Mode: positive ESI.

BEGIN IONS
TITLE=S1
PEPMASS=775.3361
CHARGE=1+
195.064 3
209.079 15 C9H14NaO4+
213.074 15 C8H14NaO5+
295.115 19 C13H20NaO6+
299.110 9 C12H20NaO7+
399.163 100
400.166 9
END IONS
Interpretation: Ion formula probably C34H56NaO18+. This ion alone may not settle the call. (p = 0.57). Eluted at 3.1 min.

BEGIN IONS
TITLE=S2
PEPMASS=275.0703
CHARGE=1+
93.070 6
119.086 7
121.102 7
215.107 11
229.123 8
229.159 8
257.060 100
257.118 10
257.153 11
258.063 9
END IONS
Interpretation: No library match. Formula candidates: C12H17Cl2N2O+, score 0.19; C11H17ClN2O2P+, score 0.10. Neutral losses: H2O to 257.060. Low-mass fragments fit 121.102 C9H13+, 119.086 C9H11+, 93.070 C7H9+. Eluted at 3.2 min.

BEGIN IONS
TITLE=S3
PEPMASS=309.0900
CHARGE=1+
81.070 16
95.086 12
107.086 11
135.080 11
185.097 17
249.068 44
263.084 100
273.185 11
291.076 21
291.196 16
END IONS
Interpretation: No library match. Formula candidates: C16H18ClO4+, score 0.11. Low-mass fragments fit 107.086 C8H11+, 95.086 C7H11+, 81.070 C6H9+. Eluted at 3.2 min.

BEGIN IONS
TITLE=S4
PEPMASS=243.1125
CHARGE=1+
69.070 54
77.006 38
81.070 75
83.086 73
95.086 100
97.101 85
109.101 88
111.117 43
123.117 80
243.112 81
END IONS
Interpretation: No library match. Formula candidates: C14H15N2O2+, score 0.53. Assuming C14H15N2O2+: peaks explained: 95.086 C7H11+, 83.086 C6H11+, 81.070 C6H9+, 69.070 C5H9+. Eluted at 3.9 min.

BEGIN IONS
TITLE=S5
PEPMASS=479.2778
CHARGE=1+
69.070 16 C5H9+
95.086 20 C7H11+
109.101 17 C8H13+
119.086 21 C9H11+
123.117 16 C9H15+
241.086 21 C15H13O3+
257.081 57 C15H13O4+
443.256 20
461.271 23
479.275 100 precursor
END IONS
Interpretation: Ion formula probably C28H40NaO5+. This ion alone may not settle the call. (p = 0.76). Eluted at 4.4 min.

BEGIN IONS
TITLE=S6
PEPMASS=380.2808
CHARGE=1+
81.070 17 C6H9+
95.086 13 C7H11+
105.070 15 C8H9+
107.086 15 C8H11+
109.102 18 C8H13+
119.086 14 C9H11+
125.096 15 C8H13O+
143.107 36 C8H15O2+
145.101 34 C11H13+
147.117 100 C11H15+
END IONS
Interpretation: Ion formula probably C22H38NO4+. (p = 0.61). Eluted at 4.4 min.

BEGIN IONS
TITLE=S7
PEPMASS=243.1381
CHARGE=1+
57.070 5 C4H9+
102.092 7
145.101 5 C11H13+
173.097 22 C12H13O+
185.097 6 C13H13O+
200.121 9
215.144 100 C15H19O+
216.147 6
228.115 10 C15H16O2+•
243.138 59 precursor
END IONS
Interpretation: Ion C16H19O2+, likely [M+H]+ of C16H18O2; structure open. (p = 0.72). Eluted at 4.5 min.

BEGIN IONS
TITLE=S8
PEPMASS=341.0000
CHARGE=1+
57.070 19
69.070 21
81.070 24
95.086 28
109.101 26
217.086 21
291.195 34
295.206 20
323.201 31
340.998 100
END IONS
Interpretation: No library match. No formula scored well. Low-mass fragments fit 109.101 C8H13+, 95.086 C7H11+, 81.070 C6H9+, 69.070 C5H9+, 57.070 C4H9+. Eluted at 4.6 min.

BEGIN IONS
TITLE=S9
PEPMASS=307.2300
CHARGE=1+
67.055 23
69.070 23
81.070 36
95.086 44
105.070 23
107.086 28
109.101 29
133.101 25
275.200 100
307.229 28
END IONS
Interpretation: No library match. No formula scored well. Low-mass fragments fit 107.086 C8H11+, 105.070 C8H9+, 95.086 C7H11+, 81.070 C6H9+, 69.070 C5H9+, 67.055 C5H7+. Eluted at 4.7 min.

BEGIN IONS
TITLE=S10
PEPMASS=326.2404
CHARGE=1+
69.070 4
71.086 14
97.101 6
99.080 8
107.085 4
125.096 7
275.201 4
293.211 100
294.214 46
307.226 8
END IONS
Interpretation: A weak lead: FA 18:3;O2 methyl ester, C19H32O4, [M+H]+. What was isolated is the M+1 isotope of that ion. (p = 0.60). Eluted at 4.8 min.

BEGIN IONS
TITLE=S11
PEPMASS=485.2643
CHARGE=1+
59.061 6
81.070 10 C6H9+
95.086 12 C7H11+
107.086 6 C8H11+
109.101 12 C8H13+
123.117 24 C9H15+
133.101 33 C10H13+
265.083 100 C12H18KO4+
266.085 8
485.264 71 precursor
END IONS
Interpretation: Ion formula probably C27H42KO5+. This ion alone may not settle the call. (p = 0.56). Eluted at 5.1 min.

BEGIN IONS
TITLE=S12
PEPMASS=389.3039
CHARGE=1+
81.070 5 C6H9+
83.086 10 C6H11+
95.086 7 C7H11+
109.101 10 C8H13+
119.086 6 C9H11+
121.101 7 C9H13+
145.102 6 C11H13+
184.889 9
371.297 19 C25H39O2+
389.303 100 precursor
END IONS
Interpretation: Ion formula probably C25H41O3+. (p = 0.86). Eluted at 5.2 min.
Structure candidates for C25H40O3 [M+H]+, most likely first: 16,17-dihydroophiobolin H, CC(C)=CCCC(C)C1CCC2(C)CC3C4C(=CCC12)COC4(O)CC3(C)O: 0.10; other: 0.90

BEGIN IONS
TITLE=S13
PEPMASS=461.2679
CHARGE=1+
95.086 21 C7H11+
109.101 17 C8H13+
119.085 20 C9H11+
121.101 16 C9H13+
123.117 19 C9H15+
241.086 34 C15H13O3+
251.107 36 C17H15O2+
349.180 20 C23H25O3+
443.258 26 C30H35O3+
461.268 100 precursor
END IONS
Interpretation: Ion formula probably C30H37O4+. (p = 0.53). Eluted at 5.3 min.

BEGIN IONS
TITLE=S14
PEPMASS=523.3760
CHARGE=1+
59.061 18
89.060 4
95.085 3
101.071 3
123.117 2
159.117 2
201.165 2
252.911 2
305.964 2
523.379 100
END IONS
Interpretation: Ion formula probably C32H52NaO4+. This ion alone may not settle the call. Eluted at 5.3 min.

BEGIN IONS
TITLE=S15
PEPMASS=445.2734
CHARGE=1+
95.086 5 C7H11+
107.085 9 C8H11+
109.101 10 C8H13+
133.101 5 C10H13+
239.107 5 C16H15O2+
241.086 100 C15H13O3+
243.102 20 C15H15O3+
427.265 26 C30H35O2+
427.315 5
445.275 69 precursor
END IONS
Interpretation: Ion formula probably C30H37O3+. (p = 0.59). Eluted at 5.4 min.
Structure candidates for C30H36O3 [M+H]+, most likely first: CC(C)=CCCC(C)=CCCC(C)=CCOc1ccc(C(=O)C=Cc2ccccc2)c(O)c1: 0.29; CC(C)=CCCC(C)=CCCC(C)=CCOc1ccc(C=CC(=O)c2ccccc2)c(O)c1: 0.13; other: 0.58

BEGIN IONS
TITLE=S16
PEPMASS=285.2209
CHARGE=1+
80.948 7
95.085 3 C7H11+
123.117 15 C9H15+
147.080 8 C10H11O+
155.086 5 C12H11+
189.128 5 C13H17O+
197.133 9 C15H17+
225.164 5 C17H21+
243.174 6 C17H23O+
285.221 100 precursor
END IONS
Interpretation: Ion C20H29O+, likely [M+H]+ of C20H28O; structure open. (p = 0.78). Eluted at 5.4 min.
Structure candidates for C20H28O [M+H]+, most likely first: 7-Dehydroabietanone, CC(C)c1ccc2c(c1)C(=O)CC1C(C)(C)CCCC21C: 0.49; other: 0.51

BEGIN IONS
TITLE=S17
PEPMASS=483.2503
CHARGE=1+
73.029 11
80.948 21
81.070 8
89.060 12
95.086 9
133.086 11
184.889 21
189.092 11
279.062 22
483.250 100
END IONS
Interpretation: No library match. No formula scored well. Low-mass fragments fit 95.086 C7H11+, 89.060 C4H9O2+, 81.070 C6H9+, 73.029 C3H5O2+. Possible markers: 89.060 (polyethylene glycol unit). Eluted at 5.7 min.

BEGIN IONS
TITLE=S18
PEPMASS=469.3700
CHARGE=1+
95.086 8 C7H11+
191.180 25 C14H23+
219.137 7 C14H19O2+
273.256 6
319.810 5
377.285 5
425.344 9 C29H45O2+
451.358 100 C31H47O2+
452.362 20
469.367 37 precursor
END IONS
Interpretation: Ion formula probably C31H49O3+. This scan alone may not settle the call. (p = 0.51). Eluted at 5.9 min.

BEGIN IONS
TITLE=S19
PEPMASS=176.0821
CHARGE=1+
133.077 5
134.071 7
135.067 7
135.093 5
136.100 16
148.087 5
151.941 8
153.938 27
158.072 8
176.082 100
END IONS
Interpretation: Ion formula probably C9H10N3O+. Eluted at 7.1 min.

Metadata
Source given for the study: environmental samples
MS platform: Q Exactive
Preparation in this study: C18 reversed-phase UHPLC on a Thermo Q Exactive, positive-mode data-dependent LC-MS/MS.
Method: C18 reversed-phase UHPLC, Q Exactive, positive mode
Study: EMP 500 Metabolomics
Tags: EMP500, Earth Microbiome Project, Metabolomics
